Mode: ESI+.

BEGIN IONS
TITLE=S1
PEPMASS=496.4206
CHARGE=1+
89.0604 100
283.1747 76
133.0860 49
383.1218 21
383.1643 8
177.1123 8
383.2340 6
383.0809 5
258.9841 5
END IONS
Likely formula C26H54O7 ([M+NH4]+, ion C26H58NO7+). Likely class: Organooxygen compounds. RT 7.9 min.
Annotated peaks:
283.1747 C12H27O7+
Possible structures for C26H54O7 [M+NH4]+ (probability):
3,6,9,12,15,18-Hexaoxadotriacontan-1-ol, CCCCCCCCCCCCCCOCCOCCOCCOCCOCCOCCO: 0.30
CCCCCCCCCCCCC(C)OCCOCCOCCOCCOCCOCCO (in silico): 0.07
other: 0.63

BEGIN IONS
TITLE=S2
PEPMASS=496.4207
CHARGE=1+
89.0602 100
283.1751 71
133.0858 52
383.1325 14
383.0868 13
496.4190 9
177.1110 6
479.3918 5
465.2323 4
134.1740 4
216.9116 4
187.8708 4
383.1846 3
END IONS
Likely formula C26H54O7 ([M+NH4]+, ion C26H58NO7+). RT 7.5 min.
Annotated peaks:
283.1751 C12H27O7+
496.4190 precursor
Possible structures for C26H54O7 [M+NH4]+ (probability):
3,6,9,12,15,18-Hexaoxadotriacontan-1-ol, CCCCCCCCCCCCCCOCCOCCOCCOCCOCCOCCO: 0.30
CCCCCCCCCCCCC(C)OCCOCCOCCOCCOCCOCCO (in silico): 0.07
other: 0.63

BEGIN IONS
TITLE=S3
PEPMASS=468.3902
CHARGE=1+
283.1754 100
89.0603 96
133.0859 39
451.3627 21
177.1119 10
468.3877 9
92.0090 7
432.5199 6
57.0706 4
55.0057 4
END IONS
Tentatively Hexaethylene glycol monododecyl ether, CCCCCCCCCCCCOCCOCCOCCOCCOCCOCCO or a related isomer (C24H50O7, [M+NH4]+). Likely class: Organooxygen compounds. RT 7.9 min.
Annotated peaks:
57.0706 C4H9+
283.1754 C12H27O7+
451.3627 C24H51O7+ (NH3 lost)
468.3877 precursor
Possible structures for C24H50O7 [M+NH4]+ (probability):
Hexaethylene glycol monododecyl ether, CCCCCCCCCCCCOCCOCCOCCOCCOCCOCCO: 0.45
CCCCCCCCCCC(C)OCCOCCOCCOCCOCCOCCO (in silico): 0.04
CCCCCCCC(CCCC)OCCOCCOCCOCCOCCOCCO: 0.03
other: 0.48

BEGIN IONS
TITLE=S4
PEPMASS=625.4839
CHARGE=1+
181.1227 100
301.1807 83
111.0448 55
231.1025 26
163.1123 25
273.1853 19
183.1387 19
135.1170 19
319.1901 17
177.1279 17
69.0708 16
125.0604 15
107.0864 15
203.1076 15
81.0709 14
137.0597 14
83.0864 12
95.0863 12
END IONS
Best ion formula, uncertain: C40H65O5+. A better scan would help confirm this. RT 7.7 min.
Annotated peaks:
69.0708 C5H9+
81.0709 C6H9+
83.0864 C6H11+
95.0863 C7H11+
107.0864 C8H11+
111.0448 C6H7O2+
125.0604 C7H9O2+
135.1170 C10H15+
137.0597 C8H9O2+
163.1123 C11H15O+
177.1279 C12H17O+
181.1227 C11H17O2+
183.1387 C11H19O2+
203.1076 C13H15O2+
231.1025 C14H15O3+
273.1853 C18H25O2+
301.1807 C19H25O3+
319.1901 C19H27O4+

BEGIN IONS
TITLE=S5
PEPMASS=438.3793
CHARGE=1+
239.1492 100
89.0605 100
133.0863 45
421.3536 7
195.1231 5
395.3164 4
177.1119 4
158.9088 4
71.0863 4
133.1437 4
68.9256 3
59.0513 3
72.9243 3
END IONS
Likely formula C23H48O6 ([M+NH4]+, ion C23H52NO6+). Likely class: Organooxygen compounds. RT 7.9 min.
Annotated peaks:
195.1231 C8H19O5+
239.1492 C10H23O6+
421.3536 C23H49O6+ (NH3 lost)
Possible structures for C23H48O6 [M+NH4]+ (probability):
2-[2-[2-[2-(2-tridecoxyethoxy)ethoxy]ethoxy]ethoxy]ethanol, CCCCCCCCCCCCCOCCOCCOCCOCCOCCO: 0.13
CCCCCCCCCCCC(C)OCCOCCOCCOCCOCCO (in silico): 0.08
CCCCCCCC(CCCCC)OCCOCCOCCOCCOCCO: 0.03
other: 0.76

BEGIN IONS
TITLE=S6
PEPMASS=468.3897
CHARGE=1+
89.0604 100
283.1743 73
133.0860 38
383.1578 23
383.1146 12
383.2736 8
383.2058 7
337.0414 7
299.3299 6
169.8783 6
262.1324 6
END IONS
Likely formula C24H50O7 ([M+NH4]+, ion C24H54NO7+). Likely class: Organooxygen compounds. RT 8.0 min.
Annotated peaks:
283.1743 C12H27O7+
299.3299 C20H43O+
Possible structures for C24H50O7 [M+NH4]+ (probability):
Hexaethylene glycol monododecyl ether, CCCCCCCCCCCCOCCOCCOCCOCCOCCOCCO: 0.14
CCCCCCCCCCC(C)OCCOCCOCCOCCOCCOCCO (in silico): 0.10
CC(C)CC(C)CC(CC(C)C)OCCOCCOCCOCCOCCOCCO: 0.05
other: 0.71

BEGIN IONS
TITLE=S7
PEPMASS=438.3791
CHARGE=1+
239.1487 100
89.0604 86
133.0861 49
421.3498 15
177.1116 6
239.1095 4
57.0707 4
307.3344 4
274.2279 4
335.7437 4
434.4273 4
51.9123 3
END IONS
Likely formula C23H48O6 ([M+NH4]+, ion C23H52NO6+). Likely class: Organooxygen compounds. RT 7.9 min.
Annotated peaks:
57.0707 C4H9+
239.1487 C10H23O6+
Possible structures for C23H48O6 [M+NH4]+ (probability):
2-[2-[2-[2-(2-tridecoxyethoxy)ethoxy]ethoxy]ethoxy]ethanol, CCCCCCCCCCCCCOCCOCCOCCOCCOCCO: 0.13
CCCCCCCCCCCC(C)OCCOCCOCCOCCOCCO (in silico): 0.08
CCCCCCCC(CCCCC)OCCOCCOCCOCCOCCO: 0.03
other: 0.76

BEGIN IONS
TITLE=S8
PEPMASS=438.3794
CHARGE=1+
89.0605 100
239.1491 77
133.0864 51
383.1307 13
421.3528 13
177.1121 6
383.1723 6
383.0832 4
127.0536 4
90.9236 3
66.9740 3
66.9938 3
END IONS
Likely formula C23H48O6 ([M+NH4]+, ion C23H52NO6+). Likely class: Organooxygen compounds. RT 7.7 min.
Annotated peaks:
239.1491 C10H23O6+
421.3528 C23H49O6+ (NH3 lost)
Possible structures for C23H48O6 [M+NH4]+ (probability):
2-[2-[2-[2-(2-tridecoxyethoxy)ethoxy]ethoxy]ethoxy]ethanol, CCCCCCCCCCCCCOCCOCCOCCOCCOCCO: 0.13
CCCCCCCCCCCC(C)OCCOCCOCCOCCOCCO (in silico): 0.08
CCCCCCCC(CCCCC)OCCOCCOCCOCCOCCO: 0.03
other: 0.76

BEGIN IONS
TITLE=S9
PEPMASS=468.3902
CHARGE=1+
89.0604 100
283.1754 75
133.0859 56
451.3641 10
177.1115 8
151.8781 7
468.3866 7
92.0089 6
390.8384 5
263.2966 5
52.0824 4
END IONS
Likely formula C24H50O7 ([M+NH4]+, ion C24H54NO7+). Likely class: Organooxygen compounds. RT 7.8 min.
Annotated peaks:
283.1754 C12H27O7+
451.3641 C24H51O7+ (NH3 lost)
468.3866 precursor
Possible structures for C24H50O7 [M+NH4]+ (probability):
Hexaethylene glycol monododecyl ether, CCCCCCCCCCCCOCCOCCOCCOCCOCCOCCO: 0.15
CCCCCCCCCCC(C)OCCOCCOCCOCCOCCOCCO (in silico): 0.05
CCCCCCCC(CCCC)OCCOCCOCCOCCOCCOCCO: 0.04
other: 0.76

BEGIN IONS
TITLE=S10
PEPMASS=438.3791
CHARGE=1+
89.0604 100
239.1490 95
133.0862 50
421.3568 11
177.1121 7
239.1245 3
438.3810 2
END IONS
Likely formula C23H48O6 ([M+NH4]+, ion C23H52NO6+). Likely class: Organooxygen compounds. RT 7.8 min.
Annotated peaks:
239.1490 C10H23O6+
438.3810 precursor
Possible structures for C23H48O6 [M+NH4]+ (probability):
2-[2-[2-[2-(2-tridecoxyethoxy)ethoxy]ethoxy]ethoxy]ethanol, CCCCCCCCCCCCCOCCOCCOCCOCCOCCO: 0.13
CCCCCCCCCCCC(C)OCCOCCOCCOCCOCCO (in silico): 0.08
CCCCCCCC(CCCCC)OCCOCCOCCOCCOCCO: 0.03
other: 0.76

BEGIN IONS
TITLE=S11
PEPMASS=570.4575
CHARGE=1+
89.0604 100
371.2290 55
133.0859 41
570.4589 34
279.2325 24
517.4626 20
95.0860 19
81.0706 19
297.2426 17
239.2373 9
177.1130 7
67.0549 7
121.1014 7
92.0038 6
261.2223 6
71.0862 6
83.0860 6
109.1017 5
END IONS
Likely formula C29H60O9 ([M+NH4]+, ion C29H64NO9+). Likely class: Organooxygen compounds. A better scan would help confirm this. RT 7.8 min.
Annotated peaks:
67.0549 C5H7+
71.0862 C5H11+
81.0706 C6H9+
83.0860 C6H11+
89.0604 C4H9O2+
95.0860 C7H11+
109.1017 C8H13+
121.1014 C9H13+
133.0859 C6H13O3+
177.1130 C8H17O4+
239.2373 C16H31O+
261.2223 C18H29O+
279.2325 C18H31O2+
297.2426 C18H33O3+
371.2290 C16H35O9+
570.4589 precursor
Possible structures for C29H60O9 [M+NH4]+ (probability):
CCCCCCCCCCCC(C)OCCOCCOCCOCCOCCOCCOCCOCCO: 0.21
CCCCCCCCCCCCCOCCOCCOCCOCCOCCOCCOCCOCCO: 0.11
CCCCCCCCCCC(CC)OCCOCCOCCOCCOCCOCCOCCOCCO (in silico): 0.03
CCCCCCC(CCCCCC)OCCOCCOCCOCCOCCOCCOCCOCCO (in silico): 0.03
other: 0.62

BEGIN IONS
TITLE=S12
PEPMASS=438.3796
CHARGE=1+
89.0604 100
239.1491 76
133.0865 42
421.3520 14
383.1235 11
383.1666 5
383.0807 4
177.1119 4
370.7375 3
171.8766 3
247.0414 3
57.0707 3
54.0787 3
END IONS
Likely formula C23H48O6 ([M+NH4]+, ion C23H52NO6+). Likely class: Organooxygen compounds. RT 7.5 min.
Annotated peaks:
239.1491 C10H23O6+
421.3520 C23H49O6+ (NH3 lost)
Possible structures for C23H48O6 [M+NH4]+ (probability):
2-[2-[2-[2-(2-tridecoxyethoxy)ethoxy]ethoxy]ethoxy]ethanol, CCCCCCCCCCCCCOCCOCCOCCOCCOCCO: 0.13
CCCCCCCCCCCC(C)OCCOCCOCCOCCOCCO (in silico): 0.08
CCCCCCCC(CCCCC)OCCOCCOCCOCCOCCO: 0.03
other: 0.76

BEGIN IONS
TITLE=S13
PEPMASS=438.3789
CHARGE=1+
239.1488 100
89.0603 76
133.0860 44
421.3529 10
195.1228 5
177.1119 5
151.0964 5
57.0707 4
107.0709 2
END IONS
Likely formula C23H48O6 ([M+NH4]+, ion C23H52NO6+). Likely class: Organooxygen compounds. RT 7.6 min.
Annotated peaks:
57.0707 C4H9+
151.0964 C6H15O4+
195.1228 C8H19O5+
239.1488 C10H23O6+
421.3529 C23H49O6+ (NH3 lost)
Possible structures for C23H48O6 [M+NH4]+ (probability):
2-[2-[2-[2-(2-tridecoxyethoxy)ethoxy]ethoxy]ethoxy]ethanol, CCCCCCCCCCCCCOCCOCCOCCOCCOCCO: 0.20
CCCCCCCCCCCC(C)OCCOCCOCCOCCOCCO (in silico): 0.11
other: 0.69

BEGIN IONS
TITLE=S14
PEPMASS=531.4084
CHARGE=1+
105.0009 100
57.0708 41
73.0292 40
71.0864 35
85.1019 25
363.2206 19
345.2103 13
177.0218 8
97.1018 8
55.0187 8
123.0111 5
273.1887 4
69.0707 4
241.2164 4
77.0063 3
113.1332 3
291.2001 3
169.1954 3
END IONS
[M+H]+ of C30H58O5S; probably CCCCCCCCCCCCOC(=O)CCSCCC(=O)OCCCCCCC(O)CCCCC or a near isomer. RT 7.6 min.
Annotated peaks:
55.0187 C3H3O+
57.0708 C4H9+
71.0864 C5H11+
73.0292 C3H5O2+
85.1019 C6H13+
97.1018 C7H13+
105.0009 C3H5O2S+
123.0111 C3H7O3S+
177.0218 C6H9O4S+
345.2103 C18H33O4S+
363.2206 C18H35O5S+
Possible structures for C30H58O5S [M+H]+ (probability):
Didodecyl 3,3'-sulphinylbispropionate, CCCCCCCCCCCCOC(=O)CC[S+]([O-])CCC(=O)OCCCCCCCCCCCC: 0.30
CCCCCCCCCCCCOC(=O)CCSCCC(=O)OCCCCCCC(O)CCCCC: 0.05
CCCCCCCCCCCCOC(=O)CCSCC(O)C(=O)OCCCCCCCCCCCC: 0.04
CC(C)CCCCCCCCCOC(=O)CC[S+]([O-])CCC(=O)OCCCCCCCCCC(C)C (in silico): 0.03
CCCCCCCCCCCCOC(=O)CCSCCC(=O)OCCCCCCCCCCCCO (in silico): 0.03
other: 0.55

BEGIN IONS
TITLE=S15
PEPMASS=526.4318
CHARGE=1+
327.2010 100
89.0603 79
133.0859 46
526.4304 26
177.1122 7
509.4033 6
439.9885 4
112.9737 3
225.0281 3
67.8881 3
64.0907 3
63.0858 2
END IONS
Likely formula C27H56O8 ([M+NH4]+, ion C27H60NO8+). Likely class: Organooxygen compounds. RT 7.8 min.
Annotated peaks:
327.2010 C14H31O8+
509.4033 C27H57O8+ (NH3 lost)
526.4304 precursor

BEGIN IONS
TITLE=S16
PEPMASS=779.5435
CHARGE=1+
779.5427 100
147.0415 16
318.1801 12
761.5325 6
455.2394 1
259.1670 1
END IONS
Best ion formula, uncertain: C46H76NaO8+. RT 7.4 min.
Annotated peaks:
147.0415 C7H8NaO2+
318.1801 C17H27NaO4+•
455.2394 C25H36NaO6+
761.5325 C46H74NaO7+ (H2O lost)
779.5427 precursor

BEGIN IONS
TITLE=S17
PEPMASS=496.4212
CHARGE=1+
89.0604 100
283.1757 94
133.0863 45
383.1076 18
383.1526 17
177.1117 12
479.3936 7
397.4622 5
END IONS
Likely formula C26H54O7 ([M+NH4]+, ion C26H58NO7+). Likely class: Organooxygen compounds. RT 7.8 min.
Annotated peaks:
283.1757 C12H27O7+
479.3936 C26H55O7+ (NH3 lost)
Possible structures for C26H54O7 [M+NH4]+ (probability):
3,6,9,12,15,18-Hexaoxadotriacontan-1-ol, CCCCCCCCCCCCCCOCCOCCOCCOCCOCCOCCO: 0.30
CCCCCCCCCCCCC(C)OCCOCCOCCOCCOCCOCCO (in silico): 0.07
other: 0.63

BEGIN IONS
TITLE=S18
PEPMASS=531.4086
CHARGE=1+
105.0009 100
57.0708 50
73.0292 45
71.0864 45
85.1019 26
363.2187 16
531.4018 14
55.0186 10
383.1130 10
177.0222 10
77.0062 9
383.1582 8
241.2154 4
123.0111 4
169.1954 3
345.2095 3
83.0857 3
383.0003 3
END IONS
[M+H]+ of C30H58O5S; probably CCCCCCCCCCCCOC(=O)CCSCCC(=O)OCCCCCCC(O)CCCCC or a near isomer. Likely class: Carboxylic acids and derivatives. RT 7.6 min.
Annotated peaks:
55.0186 C3H3O+
57.0708 C4H9+
71.0864 C5H11+
73.0292 C3H5O2+
77.0062 C2H5OS+
85.1019 C6H13+
105.0009 C3H5O2S+
177.0222 C6H9O4S+
363.2187 C18H35O5S+
Possible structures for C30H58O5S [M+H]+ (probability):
Didodecyl 3,3'-sulphinylbispropionate, CCCCCCCCCCCCOC(=O)CC[S+]([O-])CCC(=O)OCCCCCCCCCCCC: 0.30
CCCCCCCCCCCCOC(=O)CCSCCC(=O)OCCCCCCC(O)CCCCC: 0.05
CCCCCCCCCCCCOC(=O)CCSCC(O)C(=O)OCCCCCCCCCCCC: 0.04
CC(C)CCCCCCCCCOC(=O)CC[S+]([O-])CCC(=O)OCCCCCCCCCC(C)C (in silico): 0.03
CCCCCCCCCCCCOC(=O)CCSCCC(=O)OCCCCCCCCCCCCO (in silico): 0.03
other: 0.55

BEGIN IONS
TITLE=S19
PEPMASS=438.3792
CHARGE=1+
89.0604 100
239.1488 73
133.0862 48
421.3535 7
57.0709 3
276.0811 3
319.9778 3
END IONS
Likely formula C23H48O6 ([M+NH4]+, ion C23H52NO6+). RT 7.9 min.
Annotated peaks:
239.1488 C10H23O6+
421.3535 C23H49O6+ (NH3 lost)
Possible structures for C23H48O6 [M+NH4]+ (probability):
2-[2-[2-[2-(2-tridecoxyethoxy)ethoxy]ethoxy]ethoxy]ethanol, CCCCCCCCCCCCCOCCOCCOCCOCCOCCO: 0.13
CCCCCCCCCCCC(C)OCCOCCOCCOCCOCCO (in silico): 0.08
CCCCCCCC(CCCCC)OCCOCCOCCOCCOCCO: 0.03
other: 0.76

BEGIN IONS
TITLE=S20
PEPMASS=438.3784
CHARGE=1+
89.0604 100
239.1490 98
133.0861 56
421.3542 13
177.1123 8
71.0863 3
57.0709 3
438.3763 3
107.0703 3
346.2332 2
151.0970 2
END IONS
Likely formula C23H48O6 ([M+NH4]+, ion C23H52NO6+). Likely class: Organooxygen compounds. RT 7.8 min.
Annotated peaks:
239.1490 C10H23O6+
421.3542 C23H49O6+ (NH3 lost)
438.3763 precursor
Possible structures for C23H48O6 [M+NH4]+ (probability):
2-[2-[2-[2-(2-tridecoxyethoxy)ethoxy]ethoxy]ethoxy]ethanol, CCCCCCCCCCCCCOCCOCCOCCOCCOCCO: 0.20
CCCCCCCCCCCC(C)OCCOCCOCCOCCOCCO (in silico): 0.11
other: 0.69

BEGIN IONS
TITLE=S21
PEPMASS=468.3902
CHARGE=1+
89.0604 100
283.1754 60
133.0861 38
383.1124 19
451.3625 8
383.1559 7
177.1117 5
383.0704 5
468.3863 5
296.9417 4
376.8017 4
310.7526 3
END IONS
Likely formula C24H50O7 ([M+NH4]+, ion C24H54NO7+). Likely class: Organooxygen compounds. RT 7.8 min.
Annotated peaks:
283.1754 C12H27O7+
451.3625 C24H51O7+ (NH3 lost)
468.3863 precursor
Possible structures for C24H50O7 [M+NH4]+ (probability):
Hexaethylene glycol monododecyl ether, CCCCCCCCCCCCOCCOCCOCCOCCOCCOCCO: 0.15
CCCCCCCCCCC(C)OCCOCCOCCOCCOCCOCCO (in silico): 0.05
CCCCCCCC(CCCC)OCCOCCOCCOCCOCCOCCO: 0.04
other: 0.76

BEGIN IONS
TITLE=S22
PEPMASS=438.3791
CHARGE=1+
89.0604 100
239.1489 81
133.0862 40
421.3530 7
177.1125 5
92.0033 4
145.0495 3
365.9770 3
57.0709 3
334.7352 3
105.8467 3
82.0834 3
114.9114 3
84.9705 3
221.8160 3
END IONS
Likely formula C23H48O6 ([M+NH4]+, ion C23H52NO6+). RT 7.6 min.
Annotated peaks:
239.1489 C10H23O6+
421.3530 C23H49O6+ (NH3 lost)
Possible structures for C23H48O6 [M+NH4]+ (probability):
2-[2-[2-[2-(2-tridecoxyethoxy)ethoxy]ethoxy]ethoxy]ethanol, CCCCCCCCCCCCCOCCOCCOCCOCCOCCO: 0.13
CCCCCCCCCCCC(C)OCCOCCOCCOCCOCCO (in silico): 0.08
CCCCCCCC(CCCCC)OCCOCCOCCOCCOCCO: 0.03
other: 0.76

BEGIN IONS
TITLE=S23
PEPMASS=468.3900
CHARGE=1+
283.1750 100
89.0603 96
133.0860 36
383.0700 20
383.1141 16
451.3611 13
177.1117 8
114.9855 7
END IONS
Likely formula C24H50O7 ([M+NH4]+, ion C24H54NO7+). Likely class: Organooxygen compounds. RT 7.9 min.
Annotated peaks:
283.1750 C12H27O7+
Possible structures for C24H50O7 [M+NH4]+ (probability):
Hexaethylene glycol monododecyl ether, CCCCCCCCCCCCOCCOCCOCCOCCOCCOCCO: 0.25
CCCCCCCCCCC(C)OCCOCCOCCOCCOCCOCCO (in silico): 0.05
other: 0.70

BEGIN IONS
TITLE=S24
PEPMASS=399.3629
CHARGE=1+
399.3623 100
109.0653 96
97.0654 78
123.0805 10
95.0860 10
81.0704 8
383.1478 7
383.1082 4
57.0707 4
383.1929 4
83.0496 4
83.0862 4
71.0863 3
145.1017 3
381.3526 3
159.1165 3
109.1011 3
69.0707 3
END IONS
Tentatively campest-4-en-3-one, CC(C)C(C)CCC(C)C1CCC2C3CCC4=CC(=O)CCC4(C)C3CCC12C (C28H46O, [M+H]+). Likely class: Steroids and steroid derivatives. RT 8.0 min.
Annotated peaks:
81.0704 C6H9+
95.0860 C7H11+
97.0654 C6H9O+
109.0653 C7H9O+
123.0805 C8H11O+
399.3623 precursor
Possible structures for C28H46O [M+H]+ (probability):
campest-4-en-3-one, CC(C)C(C)CCC(C)C1CCC2C3CCC4=CC(=O)CCC4(C)C3CCC12C: 0.68
CCC(C)CCCC(C)C1CCC2C3CCC4=CC(=O)CCC4(C)C3CCC12C: 0.03
other: 0.29

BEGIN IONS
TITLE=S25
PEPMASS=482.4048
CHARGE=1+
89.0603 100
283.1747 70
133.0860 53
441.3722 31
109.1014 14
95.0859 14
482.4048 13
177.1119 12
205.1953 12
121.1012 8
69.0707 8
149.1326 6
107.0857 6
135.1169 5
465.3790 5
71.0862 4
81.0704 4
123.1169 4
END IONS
Likely formula C25H52O7 ([M+NH4]+, ion C25H56NO7+). RT 7.5 min.
Annotated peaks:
69.0707 C5H9+
71.0862 C5H11+
81.0704 C6H9+
95.0859 C7H11+
107.0857 C8H11+
109.1014 C8H13+
121.1012 C9H13+
135.1169 C10H15+
149.1326 C11H17+
205.1953 C15H25+
283.1747 C12H27O7+
465.3790 C25H53O7+ (NH3 lost)
482.4048 precursor
Possible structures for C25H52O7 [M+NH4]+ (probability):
CCCCCCCCCCCCCOCCOCCOCCOCCOCCOCCO: 0.13
CCCCCCCCCCCC(C)OCCOCCOCCOCCOCCOCCO (in silico): 0.07
other: 0.80

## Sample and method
Species: Geissospermum laeve
Mass spectrometer: Q Exactive
Study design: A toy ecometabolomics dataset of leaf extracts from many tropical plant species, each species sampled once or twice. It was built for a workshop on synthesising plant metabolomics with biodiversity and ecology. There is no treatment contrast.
Extract: ethyl acetate (100%)
Method: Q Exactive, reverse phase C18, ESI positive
Material: leaves
Project: sdiv ecometabolomics toydataset
Keywords: ecometabolomics
Repository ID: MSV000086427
